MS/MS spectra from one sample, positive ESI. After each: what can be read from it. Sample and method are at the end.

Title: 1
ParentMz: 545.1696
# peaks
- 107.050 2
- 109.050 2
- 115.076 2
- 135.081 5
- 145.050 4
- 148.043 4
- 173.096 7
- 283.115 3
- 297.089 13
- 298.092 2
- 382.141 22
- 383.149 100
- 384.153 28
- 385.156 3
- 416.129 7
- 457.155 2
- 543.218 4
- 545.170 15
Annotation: Candidate ion formulas, none certain: C25H29N4O8S+ (score 0.08, explains 96%). Eluted at 441 s.

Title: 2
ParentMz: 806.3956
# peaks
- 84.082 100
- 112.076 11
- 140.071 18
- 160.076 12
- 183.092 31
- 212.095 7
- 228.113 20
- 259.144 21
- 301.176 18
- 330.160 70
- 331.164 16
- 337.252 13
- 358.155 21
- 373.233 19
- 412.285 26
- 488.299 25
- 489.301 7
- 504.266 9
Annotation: By mass alone: 140.071 C7H10NO2+, 112.076 C6H10NO+, 84.082 C5H10N+. Commonly read as 84.082 (lysine or pipecolate immonium), though other structures fit. Eluted at 441 s.

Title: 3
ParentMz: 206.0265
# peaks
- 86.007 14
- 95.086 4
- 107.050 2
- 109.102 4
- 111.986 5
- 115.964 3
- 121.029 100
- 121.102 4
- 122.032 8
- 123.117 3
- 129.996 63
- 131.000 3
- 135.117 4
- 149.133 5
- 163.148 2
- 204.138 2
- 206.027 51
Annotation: Best ion formula, uncertain: C10H8NO2S+. The call may need more than this one scan. Eluted at 441 s.
Ranked candidates for C10H7NO2S [M+H]+: (4-hydroxyphenyl)-(1,3-thiazol-2-yl)methanone, O=C(c1ccc(O)cc1)c1nccs1 (0.32); (2-hydroxyphenyl)-(1,3-thiazol-2-yl)methanone, O=C(c1nccs1)c1ccccc1O (0.23); not listed (0.45)
Peak assignments: 86.007 = C3H4NS+ loss of C7H4O2; 111.986 = C4H2NOS+ loss of C6H6O; 121.029 = C7H5O2+ loss of C3H3NS; 129.996 = C4H4NO2S+ loss of C6H4; 206.027 = C10H8NO2S+ (precursor)

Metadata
Source: Fusarium fujikuroi
Mass spectrometer: Q Exactive
Study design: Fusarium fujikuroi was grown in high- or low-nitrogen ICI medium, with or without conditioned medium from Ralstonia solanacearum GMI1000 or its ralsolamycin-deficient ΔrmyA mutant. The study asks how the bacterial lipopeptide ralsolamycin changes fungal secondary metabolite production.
Material: culture extract
Treatment: conditioned medium of R. solanacearum GMI1000 (ralsolamycin producer)
Medium: high-nitrogen ICI medium (60 mM NH4NO3)
Data set: Fusarium
MassIVE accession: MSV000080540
